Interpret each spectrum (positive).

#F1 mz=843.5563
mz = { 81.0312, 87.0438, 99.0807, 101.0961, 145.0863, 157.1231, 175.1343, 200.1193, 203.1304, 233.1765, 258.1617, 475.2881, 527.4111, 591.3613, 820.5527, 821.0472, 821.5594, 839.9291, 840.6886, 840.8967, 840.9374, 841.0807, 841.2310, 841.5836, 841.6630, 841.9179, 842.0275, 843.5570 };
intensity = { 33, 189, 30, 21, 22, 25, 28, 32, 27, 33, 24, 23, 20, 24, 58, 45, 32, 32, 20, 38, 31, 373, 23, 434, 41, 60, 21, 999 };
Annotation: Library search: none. No confident formula. By mass alone: 145.0863 C7H13O3+, 99.0807 C6H11O+, 87.0438 C4H7O2+. Observed at 9.2 min.

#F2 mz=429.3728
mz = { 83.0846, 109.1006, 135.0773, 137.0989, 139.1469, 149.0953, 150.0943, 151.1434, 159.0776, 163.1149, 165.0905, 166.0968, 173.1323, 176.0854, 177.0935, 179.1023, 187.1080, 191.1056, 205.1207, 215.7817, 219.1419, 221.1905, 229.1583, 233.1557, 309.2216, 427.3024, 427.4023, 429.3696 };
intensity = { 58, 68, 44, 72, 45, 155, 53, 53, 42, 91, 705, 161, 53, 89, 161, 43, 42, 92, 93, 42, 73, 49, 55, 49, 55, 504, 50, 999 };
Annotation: The ion is C29H49O2+. This scan alone may not settle the call. Observed at 9.2 min.

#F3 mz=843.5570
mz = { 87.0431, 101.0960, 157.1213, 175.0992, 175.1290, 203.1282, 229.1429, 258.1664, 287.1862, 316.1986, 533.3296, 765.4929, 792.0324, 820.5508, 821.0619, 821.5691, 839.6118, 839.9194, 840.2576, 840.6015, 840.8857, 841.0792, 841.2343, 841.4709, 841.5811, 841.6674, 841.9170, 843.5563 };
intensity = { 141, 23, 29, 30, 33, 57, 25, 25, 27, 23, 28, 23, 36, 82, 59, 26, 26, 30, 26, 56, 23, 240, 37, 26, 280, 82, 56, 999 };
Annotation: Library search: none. No confident formula. By mass alone: 101.0960 C6H13O+, 87.0431 C4H7O2+. Observed at 9.2 min.

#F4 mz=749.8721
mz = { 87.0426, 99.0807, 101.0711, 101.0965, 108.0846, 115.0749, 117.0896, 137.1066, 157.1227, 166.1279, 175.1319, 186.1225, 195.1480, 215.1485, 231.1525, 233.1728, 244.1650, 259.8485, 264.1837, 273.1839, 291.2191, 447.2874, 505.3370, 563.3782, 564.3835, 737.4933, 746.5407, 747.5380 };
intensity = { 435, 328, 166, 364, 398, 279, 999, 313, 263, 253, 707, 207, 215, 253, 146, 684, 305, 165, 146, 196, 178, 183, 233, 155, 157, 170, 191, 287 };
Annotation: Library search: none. No confident formula. By mass alone: 157.1227 C9H17O2+, 137.1066 C8H13N2+, 101.0965 C6H13O+, 101.0711 C4H9N2O+, 99.0807 C6H11O+. Observed at 9.2 min.

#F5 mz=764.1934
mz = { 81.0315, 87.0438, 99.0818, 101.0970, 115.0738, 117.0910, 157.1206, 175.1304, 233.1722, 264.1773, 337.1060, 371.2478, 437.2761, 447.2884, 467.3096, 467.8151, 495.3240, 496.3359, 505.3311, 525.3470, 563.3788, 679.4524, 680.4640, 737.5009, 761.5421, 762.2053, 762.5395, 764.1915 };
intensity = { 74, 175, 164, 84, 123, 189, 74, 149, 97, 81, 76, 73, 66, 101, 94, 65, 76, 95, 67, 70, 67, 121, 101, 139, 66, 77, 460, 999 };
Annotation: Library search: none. No confident formula. By mass alone: 117.0910 C6H13O2+, 87.0438 C4H7O2+. Observed at 9.2 min.

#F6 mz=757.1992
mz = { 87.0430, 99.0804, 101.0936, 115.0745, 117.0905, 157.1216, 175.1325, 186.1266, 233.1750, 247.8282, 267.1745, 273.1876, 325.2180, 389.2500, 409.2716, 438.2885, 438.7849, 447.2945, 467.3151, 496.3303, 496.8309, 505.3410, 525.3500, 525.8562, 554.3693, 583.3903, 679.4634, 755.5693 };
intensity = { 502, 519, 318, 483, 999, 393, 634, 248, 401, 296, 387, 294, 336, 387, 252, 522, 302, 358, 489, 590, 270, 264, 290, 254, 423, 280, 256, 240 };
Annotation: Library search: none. No confident formula. By mass alone: 99.0804 C6H11O+, 87.0430 C4H7O2+. Observed at 9.2 min.

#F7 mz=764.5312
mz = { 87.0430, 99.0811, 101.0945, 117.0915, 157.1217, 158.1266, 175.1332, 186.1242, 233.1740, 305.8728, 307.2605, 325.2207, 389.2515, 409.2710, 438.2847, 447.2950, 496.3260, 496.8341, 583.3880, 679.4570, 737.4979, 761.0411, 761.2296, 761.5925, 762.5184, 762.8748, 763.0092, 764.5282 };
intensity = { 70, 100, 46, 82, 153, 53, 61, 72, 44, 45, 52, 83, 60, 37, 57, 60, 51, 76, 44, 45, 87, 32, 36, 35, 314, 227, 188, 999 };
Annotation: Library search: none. No confident formula. By mass alone: 117.0915 C6H13O2+, 99.0811 C6H11O+. Observed at 9.3 min.

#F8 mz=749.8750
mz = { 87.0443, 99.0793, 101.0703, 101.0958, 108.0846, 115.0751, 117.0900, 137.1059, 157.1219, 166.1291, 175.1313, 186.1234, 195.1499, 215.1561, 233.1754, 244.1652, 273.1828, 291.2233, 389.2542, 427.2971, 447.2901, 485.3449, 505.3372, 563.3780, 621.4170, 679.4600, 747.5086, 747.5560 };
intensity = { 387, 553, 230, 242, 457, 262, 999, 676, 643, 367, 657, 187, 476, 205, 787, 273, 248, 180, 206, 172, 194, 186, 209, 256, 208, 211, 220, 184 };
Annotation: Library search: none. No confident formula. By mass alone: 101.0703 C4H9N2O+, 87.0443 C4H7O2+. Observed at 9.3 min.

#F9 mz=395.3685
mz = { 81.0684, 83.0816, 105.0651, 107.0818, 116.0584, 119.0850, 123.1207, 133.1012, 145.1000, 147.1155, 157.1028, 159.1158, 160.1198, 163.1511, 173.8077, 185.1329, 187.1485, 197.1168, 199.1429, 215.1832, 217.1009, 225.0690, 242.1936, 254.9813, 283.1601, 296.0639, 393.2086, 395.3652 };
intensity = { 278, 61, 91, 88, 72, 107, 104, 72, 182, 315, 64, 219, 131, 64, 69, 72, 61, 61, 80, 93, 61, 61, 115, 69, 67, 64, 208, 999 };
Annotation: Best ion formula, uncertain: C29H47+. This scan alone may not settle the call. Observed at 9.3 min.

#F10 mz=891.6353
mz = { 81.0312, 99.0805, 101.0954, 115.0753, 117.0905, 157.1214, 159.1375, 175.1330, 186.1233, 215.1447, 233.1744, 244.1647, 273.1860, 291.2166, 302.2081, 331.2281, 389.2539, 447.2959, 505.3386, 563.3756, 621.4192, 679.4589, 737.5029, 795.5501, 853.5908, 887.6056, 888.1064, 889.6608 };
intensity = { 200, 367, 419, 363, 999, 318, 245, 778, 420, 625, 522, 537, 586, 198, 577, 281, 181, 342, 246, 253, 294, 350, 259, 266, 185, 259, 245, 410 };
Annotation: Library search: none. No confident formula. By mass alone: 115.0753 C6H11O2+, 99.0805 C6H11O+. Observed at 9.3 min.

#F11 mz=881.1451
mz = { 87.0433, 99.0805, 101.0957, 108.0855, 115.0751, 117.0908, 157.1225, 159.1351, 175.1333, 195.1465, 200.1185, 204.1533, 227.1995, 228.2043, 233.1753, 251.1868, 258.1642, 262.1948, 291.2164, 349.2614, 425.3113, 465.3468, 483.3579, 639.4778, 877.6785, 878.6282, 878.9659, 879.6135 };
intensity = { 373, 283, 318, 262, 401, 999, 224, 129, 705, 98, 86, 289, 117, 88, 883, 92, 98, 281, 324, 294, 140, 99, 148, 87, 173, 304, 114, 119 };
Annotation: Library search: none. No confident formula. By mass alone: 157.1225 C9H17O2+, 99.0805 C6H11O+, 87.0433 C4H7O2+. Observed at 9.3 min.

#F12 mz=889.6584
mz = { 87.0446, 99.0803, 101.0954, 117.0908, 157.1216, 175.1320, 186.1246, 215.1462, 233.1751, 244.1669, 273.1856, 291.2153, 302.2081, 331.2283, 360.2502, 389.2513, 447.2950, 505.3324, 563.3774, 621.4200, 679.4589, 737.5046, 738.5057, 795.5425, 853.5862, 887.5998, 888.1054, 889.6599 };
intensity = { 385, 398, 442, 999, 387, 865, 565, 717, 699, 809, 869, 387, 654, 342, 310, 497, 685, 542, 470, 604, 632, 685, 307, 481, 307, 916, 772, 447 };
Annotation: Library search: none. No confident formula. By mass alone: 87.0446 C4H7O2+. Observed at 9.3 min.

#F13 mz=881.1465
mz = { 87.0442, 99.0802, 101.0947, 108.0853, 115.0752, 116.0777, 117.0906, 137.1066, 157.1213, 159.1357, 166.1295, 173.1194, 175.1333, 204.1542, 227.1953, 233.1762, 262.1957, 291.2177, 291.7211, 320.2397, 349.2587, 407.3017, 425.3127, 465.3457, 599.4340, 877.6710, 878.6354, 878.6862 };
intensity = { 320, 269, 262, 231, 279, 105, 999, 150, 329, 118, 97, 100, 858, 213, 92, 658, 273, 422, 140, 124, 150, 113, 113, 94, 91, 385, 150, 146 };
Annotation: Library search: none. No confident formula. By mass alone: 137.1066 C8H13N2+, 87.0442 C4H7O2+. Observed at 9.3 min.

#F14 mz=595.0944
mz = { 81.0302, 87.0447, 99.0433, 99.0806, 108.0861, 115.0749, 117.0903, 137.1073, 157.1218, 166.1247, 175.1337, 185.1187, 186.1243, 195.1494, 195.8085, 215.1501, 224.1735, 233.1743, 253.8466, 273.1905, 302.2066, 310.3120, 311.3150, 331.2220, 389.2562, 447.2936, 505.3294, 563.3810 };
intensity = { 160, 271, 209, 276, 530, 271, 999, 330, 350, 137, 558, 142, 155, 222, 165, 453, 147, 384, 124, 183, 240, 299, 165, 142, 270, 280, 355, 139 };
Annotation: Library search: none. No confident formula. By mass alone: 137.1073 C8H13N2+, 99.0806 C6H11O+, 87.0447 C4H7O2+. Observed at 9.3 min.

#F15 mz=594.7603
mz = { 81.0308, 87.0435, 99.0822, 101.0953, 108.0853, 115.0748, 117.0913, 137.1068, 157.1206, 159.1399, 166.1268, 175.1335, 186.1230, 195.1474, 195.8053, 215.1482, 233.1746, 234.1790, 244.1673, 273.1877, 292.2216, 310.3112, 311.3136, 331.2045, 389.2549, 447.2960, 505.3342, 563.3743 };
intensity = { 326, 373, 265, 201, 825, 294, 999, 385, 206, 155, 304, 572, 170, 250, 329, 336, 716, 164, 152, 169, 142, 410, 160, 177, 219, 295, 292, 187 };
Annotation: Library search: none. No confident formula. By mass alone: 137.1068 C8H13N2+, 117.0913 C6H13O2+, 87.0435 C4H7O2+. Observed at 9.4 min.

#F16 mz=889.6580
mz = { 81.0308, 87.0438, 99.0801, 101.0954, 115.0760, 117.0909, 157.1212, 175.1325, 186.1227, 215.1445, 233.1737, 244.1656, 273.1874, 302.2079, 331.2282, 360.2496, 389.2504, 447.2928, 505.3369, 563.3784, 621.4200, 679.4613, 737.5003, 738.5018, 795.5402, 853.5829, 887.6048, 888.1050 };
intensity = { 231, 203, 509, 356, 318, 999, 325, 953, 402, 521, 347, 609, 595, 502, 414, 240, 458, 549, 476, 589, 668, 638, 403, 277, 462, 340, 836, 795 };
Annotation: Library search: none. No confident formula. By mass alone: 117.0909 C6H13O2+, 115.0760 C6H11O2+, 87.0438 C4H7O2+. Observed at 9.4 min.

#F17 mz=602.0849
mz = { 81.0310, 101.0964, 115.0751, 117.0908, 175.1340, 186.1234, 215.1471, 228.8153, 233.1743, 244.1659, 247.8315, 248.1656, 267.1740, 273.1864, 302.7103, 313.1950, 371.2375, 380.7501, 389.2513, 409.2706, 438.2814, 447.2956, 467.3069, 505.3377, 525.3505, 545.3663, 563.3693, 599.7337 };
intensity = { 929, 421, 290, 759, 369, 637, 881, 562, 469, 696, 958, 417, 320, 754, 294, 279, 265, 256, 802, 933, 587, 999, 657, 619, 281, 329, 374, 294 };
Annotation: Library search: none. No confident formula. By mass alone: 101.0964 C6H13O+. Observed at 9.4 min.

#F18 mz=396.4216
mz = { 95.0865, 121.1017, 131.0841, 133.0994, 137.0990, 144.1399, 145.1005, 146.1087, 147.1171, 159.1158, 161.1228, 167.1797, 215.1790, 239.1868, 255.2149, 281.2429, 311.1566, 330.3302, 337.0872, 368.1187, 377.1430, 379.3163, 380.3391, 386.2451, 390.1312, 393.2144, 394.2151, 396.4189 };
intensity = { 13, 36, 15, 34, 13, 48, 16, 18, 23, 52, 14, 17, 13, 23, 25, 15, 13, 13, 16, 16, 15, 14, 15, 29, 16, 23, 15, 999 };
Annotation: Best ion formula, uncertain: C26H54NO+. This scan alone may not settle the call. Observed at 9.4 min.

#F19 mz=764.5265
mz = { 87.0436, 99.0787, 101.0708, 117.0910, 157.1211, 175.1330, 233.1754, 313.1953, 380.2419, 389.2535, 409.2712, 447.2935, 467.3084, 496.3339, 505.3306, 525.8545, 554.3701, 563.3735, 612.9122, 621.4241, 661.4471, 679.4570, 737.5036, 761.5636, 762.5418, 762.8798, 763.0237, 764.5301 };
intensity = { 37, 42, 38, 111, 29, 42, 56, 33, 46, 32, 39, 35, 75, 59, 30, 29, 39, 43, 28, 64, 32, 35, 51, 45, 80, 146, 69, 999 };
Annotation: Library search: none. No confident formula. By mass alone: 117.0910 C6H13O2+, 101.0708 C4H9N2O+, 87.0436 C4H7O2+. Observed at 9.4 min.

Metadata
Source: Homo sapiens
MS platform: maXis
Preparation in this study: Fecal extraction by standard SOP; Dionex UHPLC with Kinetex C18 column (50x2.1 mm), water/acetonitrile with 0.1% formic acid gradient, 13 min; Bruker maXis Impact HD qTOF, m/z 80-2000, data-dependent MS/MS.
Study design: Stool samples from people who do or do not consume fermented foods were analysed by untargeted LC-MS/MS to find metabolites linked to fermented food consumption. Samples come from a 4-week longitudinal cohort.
Run details: material: feces
Dataset: Danone fermentation study
